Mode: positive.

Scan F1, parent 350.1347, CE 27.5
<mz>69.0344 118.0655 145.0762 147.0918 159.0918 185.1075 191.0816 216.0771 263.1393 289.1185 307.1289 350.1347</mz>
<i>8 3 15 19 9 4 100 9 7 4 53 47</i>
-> C16H20N3O6+; most likely C16H19N3O6 as [M+H]+. No structure assigned.
Peak formulas, by exact mass: 69.0344: C4H5O+; 145.0762: C9H9N2+; 147.0918: C9H11N2+; 159.0918: C10H11N2+; 191.0816: C10H11N2O2+; 216.0771: C11H10N3O2+; 263.1393: C14H19N2O3+ (loss of C2HNO3); 289.1185: C15H17N2O4+ (loss of CH3NO2); 307.1289: C15H19N2O5+ (loss of HNCO); 350.1347: C16H20N3O6+ (precursor)

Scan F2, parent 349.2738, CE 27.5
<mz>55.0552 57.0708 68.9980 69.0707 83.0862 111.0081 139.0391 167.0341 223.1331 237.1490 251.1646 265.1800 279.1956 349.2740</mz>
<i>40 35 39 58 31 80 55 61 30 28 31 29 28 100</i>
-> C22H37O3+; most likely C22H36O3 as [M+H]+. No structure assigned.
Peak formulas, by exact mass: 55.0552: C4H7+; 57.0708: C4H9+; 68.9980: C3HO2+; 69.0707: C5H9+; 83.0862: C6H11+; 111.0081: C5H3O3+; 139.0391: C7H7O3+; 223.1331: C13H19O3+; 237.1490: C14H21O3+; 251.1646: C15H23O3+ (loss of C7H14); 265.1800: C16H25O3+ (loss of C6H12); 279.1956: C17H27O3+ (loss of C5H10); 349.2740: C22H37O3+ (precursor)
Ranked candidates for C22H36O3 [M+H]+: CCCCCCCCC=CCCCCCCCc1cc(O)cc(=O)o1 (in silico), p=0.21; other, p=0.79

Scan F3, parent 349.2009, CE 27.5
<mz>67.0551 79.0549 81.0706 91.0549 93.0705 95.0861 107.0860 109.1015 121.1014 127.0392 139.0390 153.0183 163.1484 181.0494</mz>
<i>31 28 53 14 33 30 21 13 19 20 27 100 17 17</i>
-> C20H29O5+; most likely C20H28O5 as [M+H]+. No structure assigned.
Peak formulas, by exact mass: 67.0551: C5H7+; 79.0549: C6H7+; 81.0706: C6H9+; 91.0549: C7H7+; 93.0705: C7H9+; 95.0861: C7H11+; 107.0860: C8H11+; 109.1015: C8H13+; 121.1014: C9H13+; 127.0392: C6H7O3+; 139.0390: C7H7O3+; 153.0183: C7H5O4+; 163.1484: C12H19+; 181.0494: C9H9O4+

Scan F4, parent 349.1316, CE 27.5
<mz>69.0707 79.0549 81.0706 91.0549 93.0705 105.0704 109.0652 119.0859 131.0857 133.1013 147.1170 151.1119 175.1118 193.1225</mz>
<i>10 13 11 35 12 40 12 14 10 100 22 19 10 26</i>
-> Ranked ion formulas (unconfirmed): C15H25O7S+ (84% of fragment height); C18H22ClN2O3+ (84% of fragment height). Under C15H25O7S+: assigned ions: 193.1225 C12H17O2+, 175.1118 C12H15O+, 151.1119 C10H15O+, 147.1170 C11H15+, 133.1013 C10H13+, 131.0857 C10H11+, 119.0859 C9H11+, 109.0652 C7H9O+, 105.0704 C8H9+, 93.0705 C7H9+, 91.0549 C7H7+, 81.0706 C6H9+, 79.0549 C6H7+, 69.0707 C5H9+.

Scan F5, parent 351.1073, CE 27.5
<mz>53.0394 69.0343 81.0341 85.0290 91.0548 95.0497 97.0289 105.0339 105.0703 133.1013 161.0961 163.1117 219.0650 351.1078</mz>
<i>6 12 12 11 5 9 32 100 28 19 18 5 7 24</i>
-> C17H19O8+; most likely C17H18O8 as [M+H]+. No structure assigned.
Peak formulas, by exact mass: 53.0394: C4H5+; 69.0343: C4H5O+; 81.0341: C5H5O+; 85.0290: C4H5O2+; 91.0548: C7H7+; 95.0497: C6H7O+; 97.0289: C5H5O2+; 105.0339: C7H5O+; 105.0703: C8H9+; 133.1013: C10H13+; 161.0961: C11H13O+; 163.1117: C11H15O+; 219.0650: C12H11O4+; 351.1078: C17H19O8+ (precursor)

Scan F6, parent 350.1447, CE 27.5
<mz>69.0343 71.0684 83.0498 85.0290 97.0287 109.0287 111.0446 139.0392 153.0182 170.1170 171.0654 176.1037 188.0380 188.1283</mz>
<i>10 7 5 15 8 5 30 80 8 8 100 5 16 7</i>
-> Tentatively COc1ccc(O)c(OC2OC(CO)C(O)C(O)C2O)c1OC or a related isomer (C14H20O9, [M+NH4]+). Class: Organooxygen compounds.
Peak formulas, by exact mass: 69.0343: C4H5O+; 83.0498: C5H7O+; 85.0290: C4H5O2+; 97.0287: C5H5O2+; 109.0287: C6H5O2+; 111.0446: C6H7O2+; 139.0392: C7H7O3+; 153.0182: C7H5O4+; 170.1170: C9H16NO2+; 171.0654: C8H11O4+; 188.1283: C9H18NO3+
Ranked candidates for C14H20O9 [M+NH4]+: Koaburaside, COc1cc(OC2OC(CO)C(O)C(O)C2O)cc(OC)c1O, p=0.23; Leonuriside A, COc1cc(O)cc(OC)c1OC1OC(CO)C(O)C(O)C1O, p=0.10; COc1ccc(O)c(OC2OC(CO)C(O)C(O)C2O)c1OC, p=0.05; other, p=0.62

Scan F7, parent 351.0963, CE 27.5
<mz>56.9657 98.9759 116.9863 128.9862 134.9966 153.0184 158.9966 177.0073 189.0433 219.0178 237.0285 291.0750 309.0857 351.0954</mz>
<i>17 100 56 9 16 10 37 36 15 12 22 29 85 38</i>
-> Likely calcium adduct ion: CaC12H23O9+.

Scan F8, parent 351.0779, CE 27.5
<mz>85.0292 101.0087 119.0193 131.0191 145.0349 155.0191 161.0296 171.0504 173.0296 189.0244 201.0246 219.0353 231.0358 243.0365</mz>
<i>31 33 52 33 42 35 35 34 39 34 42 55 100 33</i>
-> Precursor loses C5H8O4 to 219.0353, C6H10O5 to 189.0244.

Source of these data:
Species named by the depositors: Syzygium hancei
Instrument: Q Exactive
Study: Reference metabolome of Syzygium hancei, several tissues, redundant spectra removed
